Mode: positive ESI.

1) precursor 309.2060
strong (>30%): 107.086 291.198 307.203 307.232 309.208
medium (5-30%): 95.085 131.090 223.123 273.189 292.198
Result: Tentative composition C18H29O4+. Some main peaks are unassigned, so the spectrum may be mixed. Retention time: 3.4 min.

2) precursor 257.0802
strong (>30%): 123.045 [C7H7O2+] 163.039 [C9H7O3+ loss of C6H6O] 257.081 [precursor]
medium (5-30%): 107.050 [C7H7O+] 135.044 [C8H7O2+] 137.022 [C7H5O3+] 224.053 234.063 251.905
weak (<5%): 194.050
Result: Tentatively Dihydrodaidzein, O=C1c2ccc(O)cc2OCC1c1ccc(O)cc1 or a related isomer (C15H12O4, [M+H]+). Retention time: 3.2 min.
Ranked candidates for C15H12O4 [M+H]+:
  Dihydrodaidzein, O=C1c2ccc(O)cc2OCC1c1ccc(O)cc1, p=0.43
  6-hydroxy-3-(4-hydroxyphenyl)-2,3-dihydrochromen-4-one, O=C1c2cc(O)ccc2OCC1c1ccc(O)cc1, p=0.04
  other, p=0.53

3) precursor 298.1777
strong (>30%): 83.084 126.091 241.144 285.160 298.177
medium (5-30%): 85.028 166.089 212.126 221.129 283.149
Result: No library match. No confident formula. Low-mass fragments fit 85.028 C4H5O2+, 83.084 C6H11+. Retention time: 3.8 min.

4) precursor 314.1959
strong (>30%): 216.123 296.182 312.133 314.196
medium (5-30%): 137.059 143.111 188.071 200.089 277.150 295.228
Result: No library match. No confident formula. Retention time: 3.5 min.

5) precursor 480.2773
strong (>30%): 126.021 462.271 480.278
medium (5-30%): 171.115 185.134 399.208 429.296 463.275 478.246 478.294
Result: The ion is C26H42NO5S+. This scan alone may not settle the call. Retention time: 3.6 min.

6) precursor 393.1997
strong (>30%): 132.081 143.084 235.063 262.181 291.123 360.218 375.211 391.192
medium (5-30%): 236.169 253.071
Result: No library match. No confident formula. Low-mass fragments fit 132.081 C9H10N+. Retention time: 3.3 min.

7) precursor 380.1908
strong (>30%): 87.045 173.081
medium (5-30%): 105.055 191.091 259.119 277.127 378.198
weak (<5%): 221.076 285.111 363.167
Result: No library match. No confident formula. Low-mass fragments fit 105.055 C4H9O3+, 87.045 C4H7O2+. Retention time: 3.1 min.

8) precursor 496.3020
strong (>30%): 184.073 [C5H15NO4P+] 496.304 [precursor]
medium (5-30%): 104.107 [C5H14NO+] 125.000 [C2H6O4P+] 185.075 462.265 478.292 [C23H45NO7P+ loss of H2O] 480.280 494.281
Result: Likely the lipid PC 15:0 (C23H46NO8P, [M+H]+). Retention time: 3.5 min.

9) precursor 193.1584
strong (>30%): 175.148 [C13H19+ loss of H2O] 193.159 [precursor]
medium (5-30%): 95.086 [C7H11+ loss of C6H10O] 105.071 [C8H9+ loss of C5H12O] 119.087 133.103 134.100 137.098 176.149
weak (<5%): 147.114
Result: Likely formula C13H20O ([M+H]+, ion C13H21O+). This scan alone may not settle the call. Retention time: 3.4 min.
Ranked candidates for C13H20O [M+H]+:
  beta-ionone, CC(=O)C=CC1=C(C)CCCC1(C)C, p=0.35
  Cycloionone, CC1=CC=C2C(C)(C)CCCC2(C)O1, p=0.07
  Edulan II, CC1CC=C2C(C)(C)CC=CC2(C)O1, p=0.05
  other, p=0.53

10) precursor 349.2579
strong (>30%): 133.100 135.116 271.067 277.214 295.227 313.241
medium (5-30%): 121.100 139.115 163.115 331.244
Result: Likely formula C18H36O6 ([M+H]+, ion C18H37O6+). Retention time: 3.3 min.

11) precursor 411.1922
strong (>30%): 147.043 [C9H7O2+] 177.054 [C10H9O3+] 265.151 411.189 [precursor]
medium (5-30%): 145.027 [C9H5O2+] 235.063 [C15H9NO2+•] 235.146 290.102 [C15H16NO5+] 409.224 409.274
Result: Likely formula C23H26N2O5 ([M+H]+, ion C23H27N2O5+). Likely class: Cinnamic acids and derivatives. Retention time: 3.5 min.
Ranked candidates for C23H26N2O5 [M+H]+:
  COc1cc(C=CC(=O)NCCCCNC(=O)C=Cc2ccc(O)cc2)ccc1O, p=0.38
  Coumaroyl feruloylputrescine, COc1cc(C=CC(=O)N(CCCCN)C(=O)C=Cc2ccc(O)cc2)ccc1O, p=0.03
  other, p=0.59

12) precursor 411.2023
strong (>30%): 235.061 [C12H11O5+] 291.122 [C16H19O5+]
medium (5-30%): 167.071 [C9H11O3+] 181.008 236.065 275.125 309.134 [C16H21O6+] 375.176 393.195 409.218
Result: Tentative composition C21H31O8+. Retention time: 3.3 min.

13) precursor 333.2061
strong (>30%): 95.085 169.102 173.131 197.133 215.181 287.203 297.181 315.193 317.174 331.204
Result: Likely formula C20H28O4 ([M+H]+, ion C20H29O4+). Retention time: 3.4 min.

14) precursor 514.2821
strong (>30%): 126.022 [C2H8NO3S+] 137.061 [C8H9O2+] 335.239 353.257 [C20H35NO4+•] 478.258 [C26H40NO5S+ loss of 2 H2O] 480.276 496.276 [C26H42NO6S+ loss of H2O] 512.194 512.283 514.283 [precursor]
Result: The ion is C26H44NO7S+. Likely class: Steroids and steroid derivatives. This scan alone may not settle the call. Retention time: 3.3 min.
Ranked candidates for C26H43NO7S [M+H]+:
  7-oxo-taurodeoxycholate, CC(CCC(=O)NCCS(=O)(=O)O)C1CCC2C3C(=O)CC4CC(O)CCC4(C)C3CC(O)C12C, p=0.31
  other, p=0.69

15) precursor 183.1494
strong (>30%): 156.138 [C9H18NO+ loss of HCN] 183.149 [precursor]
medium (5-30%): 100.071 122.105 138.064 141.957 142.077 159.968 161.070 177.983
Result: Likely formula C10H18N2O ([M+H]+, ion C10H19N2O+). This scan alone may not settle the call. Retention time: 3.0 min.

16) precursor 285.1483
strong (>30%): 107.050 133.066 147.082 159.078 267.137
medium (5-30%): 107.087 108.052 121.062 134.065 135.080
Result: The ion is C18H21O3+. Retention time: 3.4 min.

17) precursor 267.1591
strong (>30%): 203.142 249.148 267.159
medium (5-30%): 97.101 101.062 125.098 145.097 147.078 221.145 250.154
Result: Likely formula C15H22O4 ([M+H]+, ion C15H23O4+). Retention time: 3.1 min.

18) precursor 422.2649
strong (>30%): 180.102 [C10H14NO2+] 305.186 [C17H25N2O3+]
medium (5-30%): 181.104 306.188 422.264 [precursor]
Result: Tentative composition C22H36N3O5+. Retention time: 3.1 min.
Ranked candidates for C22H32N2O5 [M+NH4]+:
  COC(=O)C(Cc1ccccc1)NC(=O)C1CCC(NC(=O)OC(C)(C)C)CC1 (in silico), p=0.10
  COC(=O)C(Cc1ccccc1)NC(=O)C1(NC(=O)OC(C)(C)C)CCCCC1, p=0.08
  COC(=O)C(Cc1ccccc1)NC(=O)CC1CCN(C(=O)OC(C)(C)C)CC1, p=0.03
  other, p=0.79

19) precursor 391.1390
strong (>30%): 271.095 [C16H15O4+] 313.106 [C18H17O5+ loss of C2H6O3] 355.118 [C20H19O6+ loss of 2 H2O] 373.126 [C20H21O7+ loss of H2O]
medium (5-30%): 132.085 213.124 281.079 [C17H13O4+] 314.108 356.121 374.135 [C20H22O7+•]
Result: Likely formula C20H22O8 ([M+H]+, ion C20H23O8+). Retention time: 3.3 min.
Ranked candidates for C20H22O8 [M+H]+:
  COc1cc(CCC(=O)O)cc(-c2cc(CCC(=O)O)cc(OC)c2O)c1O, p=0.30
  COc1ccc(-c2c(CCC(=O)O)cc(OC)c(OC)c2OC)c(C(=O)O)c1, p=0.04
  other, p=0.66

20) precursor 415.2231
strong (>30%): 137.060 [C8H9O2+] 237.159 [C13H21N2O2+] 415.223 [precursor]
medium (5-30%): 220.132 [C13H18NO2+] 250.143 [C14H20NO3+] 267.171 [C14H23N2O3+] 395.159 413.122 413.211 413.253
Result: Tentative composition C23H31N2O5+. Retention time: 3.1 min.

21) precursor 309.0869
strong (>30%): 263.081 [C16H11N2O2+ loss of CH2O2] 309.087 [precursor]
medium (5-30%): 205.075 [C14H9N2+] 206.083 [C14H10N2+•] 264.083 281.092 [C16H13N2O3+ loss of CO]
weak (<5%): 180.081 [C13H10N+] 207.087 235.087 [C15H11N2O+ loss of C2H2O3] 282.096
Result: Tentatively Flazin, O=C(O)c1cc2c([nH]c3ccccc32)c(-c2ccc(CO)o2)n1 or a related isomer (C17H12N2O4, [M+H]+). Likely class: Harmala alkaloids. Retention time: 3.6 min.
Ranked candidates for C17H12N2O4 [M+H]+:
  Flazin, O=C(O)c1cc2c([nH]c3ccccc32)c(-c2ccc(CO)o2)n1, p=0.47
  other, p=0.53

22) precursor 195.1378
strong (>30%): 93.070 [C7H9+] 135.117 [C10H15+ loss of C2H4O2] 149.135 195.138 [precursor]
medium (5-30%): 79.056 107.052 125.058 [C7H9O2+ loss of C5H10] 139.072 153.126 [C10H17O+ loss of C2H2O] 177.128 [C12H17O+ loss of H2O]
Result: The ion is C12H19O2+. Retention time: 3.7 min.
Ranked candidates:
  Dihydrojasmonic Acid, CCCCCC1C(=O)CCC1CC(=O)O as [M+H-H2O]+, p=0.26
  6-pentyl-8-oxabicyclo[3.2.1]oct-6-en-3-one, CCCCCC1=CC2CC(=O)CC1O2 as [M+H]+, p=0.04
  1-pentyl-8-oxabicyclo[3.2.1]oct-6-en-3-one, CCCCCC12C=CC(CC(=O)C1)O2 as [M+H]+, p=0.03
  other, p=0.67

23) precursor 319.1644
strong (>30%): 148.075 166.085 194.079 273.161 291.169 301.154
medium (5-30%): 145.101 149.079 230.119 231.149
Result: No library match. No confident formula. Mass differences fit H2O to 301.154, CO to 291.169. Low-mass fragments fit 145.101 C11H13+. Retention time: 3.2 min.

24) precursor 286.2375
strong (>30%): 268.226 [C16H30NO2+ loss of H2O] 286.237 [precursor]
medium (5-30%): 233.158 250.212 269.232
weak (<5%): 84.078 233.129 242.820 284.178 284.203
Result: Likely formula C16H31NO3 ([M+H]+, ion C16H32NO3+). Retention time: 3.0 min.

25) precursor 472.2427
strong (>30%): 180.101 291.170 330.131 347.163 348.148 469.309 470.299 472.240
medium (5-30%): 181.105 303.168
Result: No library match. No confident formula. Retention time: 3.7 min.

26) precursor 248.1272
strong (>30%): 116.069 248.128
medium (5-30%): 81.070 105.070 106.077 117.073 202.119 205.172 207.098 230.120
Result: Tentative composition C14H18NO3+. Retention time: 3.4 min.

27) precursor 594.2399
strong (>30%): 335.236 [C24H31O+] 460.253 478.262 496.278 514.284 [C26H44NO7S+ loss of SO3]
medium (5-30%): 126.023 [C2H8NO3S+] 208.065 [C7H14NO4S+] 336.241 479.270 [C23H43O8S+] 594.245 [precursor]
Result: Likely formula C26H43NO10S2 ([M+H]+, ion C26H44NO10S2+). Likely class: Steroids and steroid derivatives. Retention time: 3.3 min.
Ranked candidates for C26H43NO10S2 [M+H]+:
  CC(CCC(=O)NCCS(=O)(=O)O)C1CCC2C3C(=O)CC4CC(OS(=O)(=O)O)CCC4(C)C3CC(O)C12C (in silico), p=0.04
  CC(CCC(=O)NCCS(=O)(=O)O)C1CCC2C3C(OS(=O)(=O)O)CC4CC(=O)CCC4(C)C3CC(O)C12C (in silico), p=0.03
  CC(CCC(=O)NCCS(=O)(=O)O)C1CCC2C3C(O)CC4CC(=O)CCC4(C)C3CC(OS(=O)(=O)O)C12C (in silico), p=0.03
  other, p=0.90

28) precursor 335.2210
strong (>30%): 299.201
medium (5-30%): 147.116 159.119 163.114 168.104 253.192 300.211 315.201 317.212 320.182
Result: Likely formula C20H30O4 ([M+H]+, ion C20H31O4+). Retention time: 3.4 min.

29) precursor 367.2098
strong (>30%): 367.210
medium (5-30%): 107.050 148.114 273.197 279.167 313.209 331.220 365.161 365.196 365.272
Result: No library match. No confident formula. Low-mass fragments fit 107.050 C7H7O+. Retention time: 3.4 min.

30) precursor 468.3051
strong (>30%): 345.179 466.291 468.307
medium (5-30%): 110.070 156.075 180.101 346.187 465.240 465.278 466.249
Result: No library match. No confident formula. Retention time: 3.4 min.

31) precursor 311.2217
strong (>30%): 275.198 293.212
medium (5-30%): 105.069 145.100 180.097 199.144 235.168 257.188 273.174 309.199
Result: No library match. No confident formula. Mass differences fit H2O to 293.212, 3 H2O to 257.188. Retention time: 3.0 min.

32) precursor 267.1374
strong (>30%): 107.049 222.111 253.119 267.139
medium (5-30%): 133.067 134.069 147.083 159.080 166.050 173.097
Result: Tentative composition C18H19O2+. Retention time: 3.4 min.

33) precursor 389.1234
strong (>30%): 149.059 [C9H9O2+] 195.065 [C10H11O4+] 311.091 [C18H15O5+ loss of C2H6O3] 371.114 [C20H19O7+ loss of H2O]
medium (5-30%): 153.053 161.059 [C10H9O2+] 181.049 [C9H9O4+] 203.071 [C12H11O3+] 221.080 [C12H13O4+] 372.116
Result: Likely formula C20H20O8 ([M+H]+, ion C20H21O8+). Retention time: 3.5 min.

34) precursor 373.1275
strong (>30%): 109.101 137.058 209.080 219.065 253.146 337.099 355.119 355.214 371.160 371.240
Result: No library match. No confident formula. Low-mass fragments fit 109.101 C8H13+. Retention time: 3.2 min.

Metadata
Species: Mus musculus
Acquired on: maXis
Study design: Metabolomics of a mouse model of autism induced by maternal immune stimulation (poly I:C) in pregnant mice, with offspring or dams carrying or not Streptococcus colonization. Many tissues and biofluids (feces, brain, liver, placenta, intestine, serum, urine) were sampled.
Sample metadata: material: cecum; treatment: poly I:C, Streptococcus
Project: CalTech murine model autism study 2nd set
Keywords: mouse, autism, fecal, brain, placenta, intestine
